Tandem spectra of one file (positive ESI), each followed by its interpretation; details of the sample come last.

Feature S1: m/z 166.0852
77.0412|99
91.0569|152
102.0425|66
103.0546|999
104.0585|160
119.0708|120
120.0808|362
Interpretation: [M+H]+ of C9H11NO2; a weak lead is Phenylalanine, NC(Cc1ccccc1)C(=O)O or something close to it. A better scan would help confirm this. (p = 0.50). Observed at 1.0 min.
Structure candidates for C9H11NO2 [M+H]+, most likely first: 29% Phenylalanine, NC(Cc1ccccc1)C(=O)O | 71% other
Assigned peaks: 103.0546: C8H7+ (CH5NO2 lost) | 120.0808: C8H10N+ (CH2O2 lost)

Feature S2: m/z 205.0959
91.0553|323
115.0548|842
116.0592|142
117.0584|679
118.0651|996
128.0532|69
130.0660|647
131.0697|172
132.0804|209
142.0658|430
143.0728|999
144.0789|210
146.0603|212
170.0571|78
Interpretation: Ion formula C11H13N2O2+; adduct and structure open. Class: Indoles and derivatives. A better scan would help confirm this. (p = 0.90). Observed at 2.3 min.
Assigned peaks: 115.0548: C9H7+ (C2H6N2O2 lost) | 118.0651: C8H8N+ (C3H5NO2 lost) | 132.0804: C9H10N+ (C2H3NO2 lost) | 142.0658: C10H8N+ (CH5NO2 lost) | 143.0728: C10H9N+• | 146.0603: C9H8NO+ (C2H5NO lost)

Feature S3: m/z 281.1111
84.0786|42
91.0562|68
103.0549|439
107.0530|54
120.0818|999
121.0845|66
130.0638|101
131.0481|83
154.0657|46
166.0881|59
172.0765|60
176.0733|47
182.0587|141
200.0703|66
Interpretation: Ion formula C13H17N2O5+; adduct and structure open. A better scan would help confirm this. Observed at 2.3 min.

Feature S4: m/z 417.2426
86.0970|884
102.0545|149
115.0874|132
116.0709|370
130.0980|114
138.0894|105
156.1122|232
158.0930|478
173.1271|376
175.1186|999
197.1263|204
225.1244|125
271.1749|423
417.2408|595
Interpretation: Low-mass fragments fit 156.1122 C7H14N3O+, 116.0709 C5H10NO2+, 102.0545 C4H8NO2+, 86.0970 C5H12N+. Often a marker: 86.0970 (leucine or isoleucine immonium); isomers are possible. Formula candidates: C17H33N6O6+, score 0.25. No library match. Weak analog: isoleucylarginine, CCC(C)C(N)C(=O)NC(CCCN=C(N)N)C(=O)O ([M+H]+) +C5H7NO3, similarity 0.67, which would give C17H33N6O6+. Observed at 2.3 min.

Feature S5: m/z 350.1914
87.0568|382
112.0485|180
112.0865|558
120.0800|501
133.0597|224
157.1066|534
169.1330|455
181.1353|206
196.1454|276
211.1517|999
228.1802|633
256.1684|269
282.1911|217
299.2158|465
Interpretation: Low-mass fragments fit 120.0800 C8H10N+, 112.0865 C5H10N3+. Often a marker: 120.0800 (phenylalanine immonium); isomers are possible. No formula scored well. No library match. Observed at 2.4 min.

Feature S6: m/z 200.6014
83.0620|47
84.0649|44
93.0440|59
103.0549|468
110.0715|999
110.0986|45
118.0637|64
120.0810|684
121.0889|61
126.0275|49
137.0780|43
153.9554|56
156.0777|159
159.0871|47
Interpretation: No formula scored well. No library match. Observed at 2.4 min.

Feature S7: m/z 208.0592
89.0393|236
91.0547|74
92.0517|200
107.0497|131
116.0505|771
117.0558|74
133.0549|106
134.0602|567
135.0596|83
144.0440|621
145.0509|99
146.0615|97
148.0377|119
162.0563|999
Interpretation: Ion formula C10H10NO4+; adduct and structure open. This ion alone may not settle the call. Observed at 2.8 min.

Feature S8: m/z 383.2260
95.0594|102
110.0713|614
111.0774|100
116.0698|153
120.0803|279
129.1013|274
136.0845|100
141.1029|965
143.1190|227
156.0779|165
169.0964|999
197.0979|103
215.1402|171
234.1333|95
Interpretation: Ion C18H31N4O5+, likely [M+H]+ of C18H30N4O5; structure open. A better scan would help confirm this. (p = 0.73). Observed at 2.8 min.
Assigned peaks: 95.0594: C5H7N2+ | 110.0713: C5H8N3+ | 116.0698: C5H10NO2+ | 120.0803: C8H10N+ | 129.1013: C6H13N2O+ | 141.1029: C7H13N2O+ | 169.0964: C8H13N2O2+ | 215.1402: C13H17N3+• | 234.1333: C10H20NO5+

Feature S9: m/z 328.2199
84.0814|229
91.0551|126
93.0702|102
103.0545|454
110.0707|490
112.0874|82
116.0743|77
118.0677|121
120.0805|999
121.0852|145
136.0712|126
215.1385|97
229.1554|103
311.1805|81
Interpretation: Ion C16H30N3O4+, likely [M+H]+ of C16H29N3O4; structure open. A better scan would help confirm this. (p = 0.79). Observed at 3.0 min.
Assigned peaks: 84.0814: C5H10N+ | 91.0551: C7H7+ | 93.0702: C7H9+ | 103.0545: C8H7+ | 110.0707: C5H8N3+ | 112.0874: C5H10N3+ | 120.0805: C8H10N+ | 136.0712: C3H10N3O3+ | 215.1385: C10H19N2O3+ | 229.1554: C11H21N2O3+ (C5H9NO lost)

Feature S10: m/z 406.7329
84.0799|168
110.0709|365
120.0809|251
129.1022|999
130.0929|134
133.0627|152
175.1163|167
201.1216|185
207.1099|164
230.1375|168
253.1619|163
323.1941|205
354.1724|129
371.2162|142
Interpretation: Low-mass fragments fit 129.1022 C6H13N2O+, 120.0809 C8H10N+, 110.0709 C5H8N3+, 84.0799 C5H10N+. Often a marker: 120.0809 (phenylalanine immonium), 110.0709 (histidine immonium), 84.0799 (lysine or pipecolate immonium); isomers are possible. No formula scored well. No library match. Observed at 3.1 min.

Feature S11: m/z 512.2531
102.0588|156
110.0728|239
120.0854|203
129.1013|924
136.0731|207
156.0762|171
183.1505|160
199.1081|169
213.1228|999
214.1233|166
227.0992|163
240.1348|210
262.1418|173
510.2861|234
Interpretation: Low-mass fragments fit 156.0762 C6H10N3O2+. No formula scored well. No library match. Observed at 3.1 min.

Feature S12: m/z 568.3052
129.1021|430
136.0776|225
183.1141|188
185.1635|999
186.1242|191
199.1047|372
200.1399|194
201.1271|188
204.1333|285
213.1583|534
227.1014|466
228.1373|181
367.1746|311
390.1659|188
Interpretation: No formula scored well. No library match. Observed at 3.2 min.

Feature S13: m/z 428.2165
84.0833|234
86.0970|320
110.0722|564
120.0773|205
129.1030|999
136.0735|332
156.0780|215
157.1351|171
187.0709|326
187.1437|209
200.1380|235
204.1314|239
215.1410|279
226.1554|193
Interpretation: Low-mass fragments fit 129.1030 C6H13N2O+, 86.0970 C5H12N+. No formula scored well. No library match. Observed at 3.3 min.

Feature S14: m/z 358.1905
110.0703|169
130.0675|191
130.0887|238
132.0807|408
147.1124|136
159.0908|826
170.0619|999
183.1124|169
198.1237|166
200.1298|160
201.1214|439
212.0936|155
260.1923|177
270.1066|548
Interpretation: Low-mass fragments fit 159.0908 C10H11N2+, 147.1124 C6H15N2O2+, 132.0807 C9H10N+, 110.0703 C5H8N3+. Often a marker: 159.0908 (tryptophan immonium), 110.0703 (histidine immonium); isomers are possible. No formula scored well. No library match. Observed at 3.3 min.

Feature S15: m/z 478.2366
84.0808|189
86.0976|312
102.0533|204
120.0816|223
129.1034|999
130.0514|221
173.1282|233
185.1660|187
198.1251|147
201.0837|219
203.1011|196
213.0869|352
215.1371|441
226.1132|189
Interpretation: Low-mass fragments fit 120.0816 C8H10N+, 84.0808 C5H10N+. Often a marker: 120.0816 (phenylalanine immonium), 84.0808 (lysine or pipecolate immonium); isomers are possible. No formula scored well. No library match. Observed at 3.4 min.

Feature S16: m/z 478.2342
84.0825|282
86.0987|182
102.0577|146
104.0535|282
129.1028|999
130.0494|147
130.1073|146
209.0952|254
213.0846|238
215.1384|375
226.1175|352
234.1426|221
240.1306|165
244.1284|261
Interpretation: Low-mass fragments fit 130.0494 C5H8NO3+, 129.1028 C6H13N2O+. No formula scored well. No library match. Observed at 3.4 min.

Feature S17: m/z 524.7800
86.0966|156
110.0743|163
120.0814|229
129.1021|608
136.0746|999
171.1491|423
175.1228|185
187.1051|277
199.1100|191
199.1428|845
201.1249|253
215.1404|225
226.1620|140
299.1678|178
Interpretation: Low-mass fragments fit 120.0814 C8H10N+, 86.0966 C5H12N+. Often a marker: 120.0814 (phenylalanine immonium), 86.0966 (leucine or isoleucine immonium); isomers are possible. No formula scored well. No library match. Observed at 3.6 min.

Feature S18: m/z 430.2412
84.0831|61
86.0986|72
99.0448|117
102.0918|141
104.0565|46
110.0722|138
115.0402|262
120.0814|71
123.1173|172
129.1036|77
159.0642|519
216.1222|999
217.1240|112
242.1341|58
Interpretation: Likely COC(=O)CCC(=O)OCCN1C(C)(C)CC(OC(=O)CCC(=O)OC)CC1(C)C (C21H35NO8, [M+H]+). (p = 0.75). Observed at 3.7 min.
Structure candidates for C21H35NO8 [M+H]+, most likely first: 75% COC(=O)CCC(=O)OCCN1C(C)(C)CC(OC(=O)CCC(=O)OC)CC1(C)C | 25% other
Assigned peaks: 99.0448: C5H7O2+ | 102.0918: C5H12NO+ | 120.0814: C8H10N+ | 123.1173: C9H15+ | 159.0642: C7H11O4+ | 216.1222: C10H18NO4+

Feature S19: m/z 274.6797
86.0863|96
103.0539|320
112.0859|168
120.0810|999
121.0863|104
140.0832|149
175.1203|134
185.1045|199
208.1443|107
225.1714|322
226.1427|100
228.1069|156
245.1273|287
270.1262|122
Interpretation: No formula scored well. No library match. Observed at 3.8 min.

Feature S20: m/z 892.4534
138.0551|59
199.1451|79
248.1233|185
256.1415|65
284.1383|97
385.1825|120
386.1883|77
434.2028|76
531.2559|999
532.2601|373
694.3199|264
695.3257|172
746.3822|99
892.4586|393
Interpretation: Likely CC(C)C(N)C(=O)NC(C(=O)NC(Cc1ccc(O)cc1)C(=O)N1CCCC1C(=O)NC(Cc1c[nH]c2ccccc12)C(=O)NC(C(=O)NC(CCC(N)=O)C(=O)O)C(C)O)C(C)C or a close isomer (C44H61N9O11, [M+H]+). Class: Polypeptides. (p = 0.75). Observed at 3.8 min.
Structure candidates for C44H61N9O11 [M+H]+, most likely first: 75% CC(C)C(N)C(=O)NC(C(=O)NC(Cc1ccc(O)cc1)C(=O)N1CCCC1C(=O)NC(Cc1c[nH]c2ccccc12)C(=O)NC(C(=O)NC(CCC(N)=O)C(=O)O)C(C)O)C(C)C | 25% other
Assigned peaks: 138.0551: C7H8NO2+ | 248.1233: C9H18N3O5+ | 284.1383: C16H18N3O2+ | 695.3257: C36H47N4O10+ | 892.4586: precursor

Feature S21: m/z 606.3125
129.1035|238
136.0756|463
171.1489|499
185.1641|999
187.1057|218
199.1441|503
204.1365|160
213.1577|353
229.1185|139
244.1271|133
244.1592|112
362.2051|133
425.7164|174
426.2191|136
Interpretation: Ion formula probably C29H44N5O9+. A better scan would help confirm this. (p = 0.61). Observed at 3.8 min.
Assigned peaks: 136.0756: C8H10NO+ | 171.1489: C9H19N2O+ | 185.1641: C10H21N2O+ | 199.1441: C10H19N2O2+ | 229.1185: C10H17N2O4+ | 362.2051: C19H28N3O4+

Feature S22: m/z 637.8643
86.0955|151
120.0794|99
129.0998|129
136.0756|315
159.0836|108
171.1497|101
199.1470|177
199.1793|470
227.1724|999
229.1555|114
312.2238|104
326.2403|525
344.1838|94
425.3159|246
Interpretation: Low-mass fragments fit 171.1497 C9H19N2O+, 86.0955 C5H12N+. Often a marker: 86.0955 (leucine or isoleucine immonium); isomers are possible. No formula scored well. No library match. Observed at 4.1 min.

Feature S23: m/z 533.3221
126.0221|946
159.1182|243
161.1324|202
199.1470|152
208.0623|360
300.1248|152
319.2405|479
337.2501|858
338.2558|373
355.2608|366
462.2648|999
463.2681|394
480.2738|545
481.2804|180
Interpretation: Tentatively taurohyocholic acid, CC(CCC(=O)NCCS(=O)(=O)O)C1CCC2C3C(O)C(O)C4CC(O)CCC4(C)C3CCC12C (C26H45NO7S, [M+NH4]+). (p = 0.67). Observed at 4.2 min.
Structure candidates for C26H45NO7S [M+NH4]+, most likely first: 67% taurohyocholic acid, CC(CCC(=O)NCCS(=O)(=O)O)C1CCC2C3C(O)C(O)C4CC(O)CCC4(C)C3CCC12C | 5% CC(CCC(=O)NCCS(=O)(=O)O)C1CCC2C3(O)CCC4CC(O)CCC4(C)C3CC(O)C12C | 28% other
Assigned peaks: 126.0221: C2H8NO3S+ | 161.1324: C12H17+ | 199.1470: C15H19+ | 208.0623: C13H8N2O+• | 300.1248: C14H22NO4S+ | 355.2608: C24H35O2+ | 462.2648: C26H40NO4S+ (H9NO3 lost)

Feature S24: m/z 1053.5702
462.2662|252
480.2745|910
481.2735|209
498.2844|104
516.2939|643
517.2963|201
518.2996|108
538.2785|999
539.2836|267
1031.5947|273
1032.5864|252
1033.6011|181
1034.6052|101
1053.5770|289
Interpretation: Ion formula C52H90N2NaO14S2+; adduct and structure open. Observed at 4.3 min.

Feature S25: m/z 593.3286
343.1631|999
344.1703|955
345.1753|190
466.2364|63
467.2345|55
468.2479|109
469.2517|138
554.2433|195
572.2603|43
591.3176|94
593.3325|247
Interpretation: Ion C33H45N4O6+, likely [M+H]+ of C33H44N4O6; structure open. Class: Tetrapyrroles and derivatives. (p = 0.86). Observed at 4.4 min.
Structure candidates for C33H44N4O6 [M+H]+, most likely first: 12% CCC1=C(C)C(=O)NC1CC1=NC(=Cc2[nH]c(CC3NC(=O)C(CC)C3C)c(C)c2CCC(=O)O)C(CCC(=O)O)=C1C (in silico) | 4% CCC=C(C)C(Cc1[nH]c(C=C2N=C(CC3NC(=O)C(C)=C3CC)C(C)=C2CCC(=O)O)c(CCC(=O)O)c1C)NC=O | 84% other
Assigned peaks: 343.1631: C19H23N2O4+ | 344.1703: C14H24N4O6+• | 466.2364: C31H32NO3+ | 467.2345: C30H31N2O3+ | 468.2479: C26H34N3O5+ | 593.3325: precursor

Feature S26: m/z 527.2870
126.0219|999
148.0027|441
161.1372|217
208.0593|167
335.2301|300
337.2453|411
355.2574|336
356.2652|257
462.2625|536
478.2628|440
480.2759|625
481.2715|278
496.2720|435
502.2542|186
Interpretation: No formula scored well. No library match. Observed at 4.4 min.

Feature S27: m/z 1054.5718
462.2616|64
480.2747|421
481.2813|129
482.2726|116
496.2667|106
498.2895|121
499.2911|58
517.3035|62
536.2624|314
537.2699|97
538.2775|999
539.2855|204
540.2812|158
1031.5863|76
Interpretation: Ion formula C52H90N2NaO14S2+; adduct and structure open. What was isolated is the M+1 isotope of that ion. Observed at 4.5 min.

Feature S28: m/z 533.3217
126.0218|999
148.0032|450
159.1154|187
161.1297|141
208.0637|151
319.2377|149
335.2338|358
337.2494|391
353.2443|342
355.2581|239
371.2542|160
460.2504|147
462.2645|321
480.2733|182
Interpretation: [M+NH4]+ of C26H45NO7S; a weak lead is Taurocholic acid, CC(CCC(=O)NCCS(=O)(=O)O)C1CCC2C3C(O)CC4CC(O)CCC4(C)C3CC(O)C12C or something close to it. Class: Steroids and steroid derivatives. (p = 0.54). Observed at 4.6 min.
Structure candidates for C26H45NO7S [M+NH4]+, most likely first: 14% taurohyocholic acid, CC(CCC(=O)NCCS(=O)(=O)O)C1CCC2C3C(O)C(O)C4CC(O)CCC4(C)C3CCC12C | 8% CC(CCC(=O)NCCS(=O)(=O)O)C1CCC2C3(O)CCC4CC(O)CCC4(C)C3CC(O)C12C | 4% CC(CCC(=O)NCCS(=O)(=O)O)C1CCC2C3C(O)CC4CC(O)CCC4(C)C3(O)CCC12C | 4% CC(CCC(=O)NCCS(=O)(=O)O)C1CCC2(O)C3C(O)CC4CC(O)CCC4(C)C3CCC12C | 3% Taurocholic acid, CC(CCC(=O)NCCS(=O)(=O)O)C1CCC2C3C(O)CC4CC(O)CCC4(C)C3CC(O)C12C | 67% other
Assigned peaks: 126.0218: C2H8NO3S+ | 208.0637: C7H14NO4S+ | 319.2377: C19H31N2O2+ | 335.2338: C19H31N2O3+ | 337.2494: C19H33N2O3+ | 353.2443: C19H33N2O4+ | 355.2581: C19H35N2O4+ | 371.2542: C19H35N2O5+ | 460.2504: C23H40O7S+•

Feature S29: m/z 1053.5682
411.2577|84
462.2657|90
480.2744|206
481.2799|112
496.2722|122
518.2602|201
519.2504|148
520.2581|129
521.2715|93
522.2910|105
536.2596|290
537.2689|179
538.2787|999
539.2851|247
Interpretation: Ion formula probably C52H90N2NaO14S2+. Some main peaks are unassigned, so the spectrum may be mixed. Observed at 4.6 min.

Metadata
Organism: Mus musculus
Instrument: maXis 4G
Extract: methanol-water (7:3)
Treatment: vehicle
Material: stomach
Title: Bile acids gavage experiment
